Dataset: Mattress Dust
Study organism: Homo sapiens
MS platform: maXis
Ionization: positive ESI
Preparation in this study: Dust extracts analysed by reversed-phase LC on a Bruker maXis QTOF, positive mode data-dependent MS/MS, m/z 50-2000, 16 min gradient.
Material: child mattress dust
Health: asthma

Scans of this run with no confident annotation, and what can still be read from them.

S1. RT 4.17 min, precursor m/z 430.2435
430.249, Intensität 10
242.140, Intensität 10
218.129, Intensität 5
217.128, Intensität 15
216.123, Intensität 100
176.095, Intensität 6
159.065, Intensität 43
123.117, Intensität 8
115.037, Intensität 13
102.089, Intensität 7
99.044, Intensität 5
[M+H]+ of C21H35NO8, probably COC(=O)CCC(=O)OCCN1C(C)(C)CC(OC(=O)CCC(=O)OC)CC1(C)C. Likely class: Carboxylic acids and derivatives. Confidence 0.78.
Annotated peaks: 242.140: C12H20NO4+; 216.123: C10H18NO4+; 159.065: C7H11O4+ (piece *CCOC(=O)CCC(=O)OC); 123.117: C9H15+; 115.037: C5H7O3+ (piece *C(=O)CCC(=O)OC); 99.044: C5H7O2+
Possible structures for C21H35NO8 [M+H]+ (probability): COC(=O)CCC(=O)OCCN1C(C)(C)CC(OC(=O)CCC(=O)OC)CC1(C)C (0.78); other (0.22)

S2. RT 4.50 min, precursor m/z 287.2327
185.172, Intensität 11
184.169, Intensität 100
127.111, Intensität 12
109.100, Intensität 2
[M+H]+ of C15H30N2O3, probably carboxymethyl-dimethyl-[3-(octanoylamino)propyl]azanium, CCCCCCCC(=O)NCCC[N+](C)(C)CC(=O)[O-]. Confidence 0.82.
Annotated peaks: 184.169: C11H22NO+ (piece *CCCNC(=O)CCCCCCC); 127.111: C8H15O+ (piece *C(=O)CCCCCCC)
Possible structures for C15H30N2O3 [M+H]+ (probability): carboxymethyl-dimethyl-[3-(octanoylamino)propyl]azanium, CCCCCCCC(=O)NCCC[N+](C)(C)CC(=O)[O-] (0.82); other (0.18)

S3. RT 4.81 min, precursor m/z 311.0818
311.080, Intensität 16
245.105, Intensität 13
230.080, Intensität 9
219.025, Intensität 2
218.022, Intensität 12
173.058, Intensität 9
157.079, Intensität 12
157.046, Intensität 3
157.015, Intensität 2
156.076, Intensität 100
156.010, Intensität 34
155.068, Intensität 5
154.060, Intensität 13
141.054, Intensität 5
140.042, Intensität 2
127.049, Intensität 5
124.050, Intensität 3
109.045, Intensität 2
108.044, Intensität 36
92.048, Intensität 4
[M+H]+ of C12H14N4O4S, probably Sulfadimethoxine, COc1cc(NS(=O)(=O)c2ccc(N)cc2)nc(OC)n1. Likely class: Benzene and substituted derivatives. Confidence 0.78.
Annotated peaks: 311.080: C12H15N4O4S+ (precursor); 245.105: C12H13N4O2+ (H2O2S lost); 156.076: C6H10N3O2+ (piece *Nc1cc(OC)nc(OC)n1); 156.010: C6H6NO2S+ (piece *S(=O)(=O)c1ccc(N)cc1); 154.060: C6H8N3O2+ (piece *Nc1cc(OC)nc(OC)n1); 141.054: C7H9O3+; 127.049: C5H7N2O2+; 108.044: C6H6NO+
Possible structures for C12H14N4O4S [M+H]+ (probability): Sulfadimethoxine, COc1cc(NS(=O)(=O)c2ccc(N)cc2)nc(OC)n1 (0.78); sulphamoprine, COc1cc(OC)nc(NS(=O)(=O)c2ccc(N)cc2)n1 (0.09); Sulfadoxine, COc1ncnc(NS(=O)(=O)c2ccc(N)cc2)c1OC (0.05); other (0.08)

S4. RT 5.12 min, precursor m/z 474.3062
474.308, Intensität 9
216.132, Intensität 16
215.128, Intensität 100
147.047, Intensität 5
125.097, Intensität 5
Best ion formula, uncertain: C24H44NO8+. Confidence 0.57.
Annotated peaks: 474.308: C24H44NO8+ (precursor); 215.128: C11H19O4+; 125.097: C8H13O+

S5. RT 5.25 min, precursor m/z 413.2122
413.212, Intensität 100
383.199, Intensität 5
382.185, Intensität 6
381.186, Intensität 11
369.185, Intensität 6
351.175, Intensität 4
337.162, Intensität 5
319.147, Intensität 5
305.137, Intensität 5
[M+Na]+ of C15H30N6O6, probably Hexa(methoxymethyl)melamine, COCN(COC)c1nc(N(COC)COC)nc(N(COC)COC)n1. Likely class: Organonitrogen compounds. Confidence 0.78.
Annotated peaks: 413.212: C15H30N6NaO6+ (precursor); 383.199: C14H28N6NaO5+ (CH2O lost); 381.186: C14H26N6NaO5+ (CH4O lost)
Possible structures for C15H30N6O6 [M+Na]+ (probability): Hexa(methoxymethyl)melamine, COCN(COC)c1nc(N(COC)COC)nc(N(COC)COC)n1 (0.78); COCN(CCO)c1nc(N(COC)COC)nc(N(COC)COC)n1 (0.03); other (0.19)

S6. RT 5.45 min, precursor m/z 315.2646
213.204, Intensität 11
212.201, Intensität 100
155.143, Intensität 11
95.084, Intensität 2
Tentatively 2-[3-(decanoylamino)propyl-dimethylazaniumyl]acetate, CCCCCCCCCC(=O)NCCC[N+](C)(C)CC(=O)[O-] (C17H34N2O3, [M+H]+). Confidence 0.54.
Annotated peaks: 212.201: C13H26NO+; 155.143: C10H19O+
Possible structures for C17H34N2O3 [M+H]+ (probability): 2-[3-(decanoylamino)propyl-dimethylazaniumyl]acetate, CCCCCCCCCC(=O)NCCC[N+](C)(C)CC(=O)[O-] (0.54); other (0.46)

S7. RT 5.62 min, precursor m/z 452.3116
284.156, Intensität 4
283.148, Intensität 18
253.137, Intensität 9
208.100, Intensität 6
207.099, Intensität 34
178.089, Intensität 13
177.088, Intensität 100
Ion C24H42N3O5+, likely [M+H]+ of C24H41N3O5; structure open. Likely class: Carboxylic acids and derivatives. A better scan would help confirm this. Confidence 0.88.
Annotated peaks: 177.088: C6H13N2O4+
Possible structures for C24H41N3O5 [M+H]+ (probability): O=C(O)CCCCCCCCCCCCCCCCC(=O)NC(Cc1cnc[nH]1)C(=O)O (in silico) (0.11); O=C(CCCCCCCC1OC1CCCCCCCCO)NC(Cc1cnc[nH]1)C(=O)O (in silico) (0.04); other (0.85)

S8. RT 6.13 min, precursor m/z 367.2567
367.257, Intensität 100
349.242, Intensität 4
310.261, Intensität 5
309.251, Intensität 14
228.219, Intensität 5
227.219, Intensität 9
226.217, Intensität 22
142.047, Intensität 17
[M+Na]+ of C18H36N2O4; probably CCCCCCCCCCCC(=O)NCCN(CCO)CC(=O)O or a near isomer. Confidence 0.75.
Annotated peaks: 367.257: C18H36N2NaO4+ (precursor); 349.242: C18H34N2NaO3+ (H2O lost); 226.217: C14H28NO+; 142.047: C4H9NNaO3+
Possible structures for C18H36N2O4 [M+Na]+ (probability): CCCCCCCCCCCC(=O)NCCN(CCO)CC(=O)O (0.75); other (0.25)

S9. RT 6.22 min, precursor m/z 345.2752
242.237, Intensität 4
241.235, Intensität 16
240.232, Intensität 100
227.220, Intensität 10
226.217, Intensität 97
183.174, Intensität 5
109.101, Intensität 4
Best ion formula, uncertain: C18H37N2O4+. Confidence 0.52.
Annotated peaks: 240.232: C15H30NO+; 226.217: C14H28NO+; 183.174: C12H23O+

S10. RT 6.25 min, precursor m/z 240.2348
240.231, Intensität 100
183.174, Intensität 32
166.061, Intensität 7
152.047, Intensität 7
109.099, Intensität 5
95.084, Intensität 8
Best ion formula, uncertain: C15H30NO+. Confidence 0.88.
Annotated peaks: 240.231: C15H30NO+ (precursor); 183.174: C12H23O+ (C3H7N lost); 109.099: C8H13+; 95.084: C7H11+

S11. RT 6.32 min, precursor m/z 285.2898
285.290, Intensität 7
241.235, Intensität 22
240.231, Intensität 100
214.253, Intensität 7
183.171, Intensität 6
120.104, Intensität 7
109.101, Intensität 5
[M+H]+ of C17H36N2O; probably N-[3-(Dimethylamino)propyl]dodecanamide, CCCCCCCCCCCC(=O)NCCCN(C)C or a near isomer. Likely class: Fatty Acyls. Confidence 0.89.
Annotated peaks: 285.290: C17H37N2O+ (precursor); 240.231: C15H30NO+ (C2H7N lost); 214.253: C14H32N+ (C3H5NO lost); 109.101: C8H13+
Possible structures for C17H36N2O [M+H]+ (probability): N-[3-(Dimethylamino)propyl]dodecanamide, CCCCCCCCCCCC(=O)NCCCN(C)C (0.89); other (0.11)

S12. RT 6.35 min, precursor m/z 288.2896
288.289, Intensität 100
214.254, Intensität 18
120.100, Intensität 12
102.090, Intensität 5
[M]+ of C17H38NO2; a weak lead is 2,3-dihydroxypropyl-dodecyl-dimethylazanium, CCCCCCCCCCCC[N+](C)(C)CC(O)CO or something close to it. Confidence 0.64.
Annotated peaks: 288.289: C17H38NO2+ (precursor); 214.254: C14H32N+ (C3H6O2 lost); 120.100: C5H14NO2+; 102.090: C5H12NO+
Possible structures for C17H38NO2 [M]+ (probability): 2,3-dihydroxypropyl-dodecyl-dimethylazanium, CCCCCCCCCCCC[N+](C)(C)CC(O)CO (0.64); other (0.36)

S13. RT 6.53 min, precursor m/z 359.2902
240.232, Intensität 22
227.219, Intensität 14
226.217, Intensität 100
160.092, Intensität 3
Ion C19H39N2O4+, likely [M+H]+ of C19H38N2O4; structure open. Confidence 0.73.
Annotated peaks: 240.232: C15H30NO+; 226.217: C14H28NO+
Possible structures for C19H38N2O4 [M+H]+ (probability): CCCCCCCCCCCC(=O)NCCN(CCO)C(C)C(=O)O (0.14); CCCCCCCCCCCC(=O)NCCN(CCO)CCC(=O)O (0.11); other (0.75)

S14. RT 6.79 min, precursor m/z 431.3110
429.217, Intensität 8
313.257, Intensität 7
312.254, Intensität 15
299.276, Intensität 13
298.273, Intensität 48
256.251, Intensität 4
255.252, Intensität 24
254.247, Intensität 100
Ion C22H43N2O6+, likely [M+H]+ of C22H42N2O6; structure open. Likely class: Carboxylic acids and derivatives. A better scan would help confirm this. Confidence 0.89.
Annotated peaks: 312.254: C18H34NO3+; 298.273: C18H36NO2+; 254.247: C16H32NO+
Possible structures for C22H42N2O6 [M+H]+ (probability): CCCCCCCCCCCCCC(=O)N(CCO)CCN(CC(=O)O)CC(=O)O (0.37); CCCCCCCCCCCCCCN(CCN(CC(=O)O)CC(=O)O)CC(=O)O (0.07); other (0.56)

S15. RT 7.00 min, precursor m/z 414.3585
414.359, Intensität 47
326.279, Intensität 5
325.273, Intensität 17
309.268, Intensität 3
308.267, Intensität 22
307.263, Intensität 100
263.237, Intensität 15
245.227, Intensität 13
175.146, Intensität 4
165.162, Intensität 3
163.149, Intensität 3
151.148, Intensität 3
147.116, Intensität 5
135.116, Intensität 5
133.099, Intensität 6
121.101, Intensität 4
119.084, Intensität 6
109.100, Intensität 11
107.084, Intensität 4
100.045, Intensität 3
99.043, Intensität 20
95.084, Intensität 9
Best ion formula, uncertain: C24H48NO4+. Much of the strong signal is not assigned to this ion.

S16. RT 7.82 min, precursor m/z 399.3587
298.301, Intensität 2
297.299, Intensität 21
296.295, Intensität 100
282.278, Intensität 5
[M+H]+ of C23H46N2O3; probably pendecamaine, CCCCCCCCCCCCCCCC(=O)NCCC[N+](C)(C)CC(=O)[O-] or a near isomer. Likely class: Carboxylic acids and derivatives. Confidence 0.80.
Annotated peaks: 296.295: C19H38NO+; 282.278: C18H36NO+
Possible structures for C23H46N2O3 [M+H]+ (probability): pendecamaine, CCCCCCCCCCCCCCCC(=O)NCCC[N+](C)(C)CC(=O)[O-] (0.80); other (0.20)

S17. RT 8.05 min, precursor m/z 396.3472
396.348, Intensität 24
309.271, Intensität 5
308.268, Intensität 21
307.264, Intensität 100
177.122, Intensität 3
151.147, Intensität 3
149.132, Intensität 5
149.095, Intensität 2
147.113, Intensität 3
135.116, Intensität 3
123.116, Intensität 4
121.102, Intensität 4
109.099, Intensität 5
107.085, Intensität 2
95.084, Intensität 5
Best ion formula, uncertain: C24H46NO3+. Confidence 0.63.
Annotated peaks: 396.348: C24H46NO3+ (precursor); 307.264: C20H35O2+ (C4H11NO lost); 149.132: C11H17+; 121.102: C9H13+; 109.099: C8H13+; 95.084: C7H11+
Possible structures for C24H46NO3 [M]+ (probability): CCCCCC=CCC=CCCCCCCCC(=O)OCC[N+](C)(C)CCO (in silico) (0.16); other (0.84)

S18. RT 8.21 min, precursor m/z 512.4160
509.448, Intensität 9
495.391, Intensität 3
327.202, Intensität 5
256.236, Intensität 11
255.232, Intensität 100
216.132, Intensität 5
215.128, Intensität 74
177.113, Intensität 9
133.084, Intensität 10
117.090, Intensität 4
Not annotated.

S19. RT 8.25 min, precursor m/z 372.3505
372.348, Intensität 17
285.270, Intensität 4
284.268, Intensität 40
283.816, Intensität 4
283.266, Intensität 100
[M]+ of C22H46NO3; a weak lead is 2-hexadecanoyloxyethyl-(2-hydroxyethyl)-dimethylazanium, CCCCCCCCCCCCCCCC(=O)OCC[N+](C)(C)CCO or something close to it. Likely class: Organonitrogen compounds. Confidence 0.63.
Annotated peaks: 372.348: C22H46NO3+ (precursor); 283.266: C18H35O2+ (C4H11NO lost)
Possible structures for C22H46NO3 [M]+ (probability): 2-hexadecanoyloxyethyl-(2-hydroxyethyl)-dimethylazanium, CCCCCCCCCCCCCCCC(=O)OCC[N+](C)(C)CCO (0.63); other (0.37)

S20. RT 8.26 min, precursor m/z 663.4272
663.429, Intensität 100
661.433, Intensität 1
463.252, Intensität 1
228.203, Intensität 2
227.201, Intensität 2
[M+Na]+ of C32H64O12; a weak lead is CCCCCCCCCCCC(=O)OCCOCCOCCOCCOCCOCCOCCOCCOCCOCCO or something close to it. Confidence 0.62.
Annotated peaks: 663.429: C32H64NaO12+ (precursor); 463.252: C20H40NaO10+; 227.201: C14H27O2+
Possible structures for C32H64O12 [M+Na]+ (probability): CCCCCCCCCCCC(=O)OCCOCCOCCOCCOCCOCCOCCOCCOCCOCCO (0.62); other (0.38)

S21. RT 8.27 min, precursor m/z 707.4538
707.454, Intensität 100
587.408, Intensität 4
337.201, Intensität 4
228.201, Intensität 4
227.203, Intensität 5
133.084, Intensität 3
[M+Na]+ of C34H68O13; a weak lead is CCCCCCCCCCCC(=O)OCCOCCOCCOCCOCCOCCOCCOCCOCCOCCOCCO or something close to it. A better scan would help confirm this. Confidence 0.65.
Annotated peaks: 707.454: C34H68NaO13+ (precursor); 227.203: C14H27O2+
Possible structures for C34H68O13 [M+Na]+ (probability): CCCCCCCCCCCC(=O)OCCOCCOCCOCCOCCOCCOCCOCCOCCOCCOCCO (0.65); other (0.35)

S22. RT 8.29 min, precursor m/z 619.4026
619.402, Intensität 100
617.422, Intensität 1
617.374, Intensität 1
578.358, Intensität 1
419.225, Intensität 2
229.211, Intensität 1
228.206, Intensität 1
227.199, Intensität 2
Ion C30H60NaO11+, likely [M+Na]+ of C30H60O11; structure open. Confidence 0.75.
Annotated peaks: 619.402: C30H60NaO11+ (precursor); 419.225: C18H36NaO9+; 227.199: C14H27O2+
Possible structures for C30H60O11 [M+Na]+ (probability): CCCCCCCCCCCC(=O)OCCOCCOCCOCCOCCOCCOCCOCCOCCO (0.51); other (0.49)
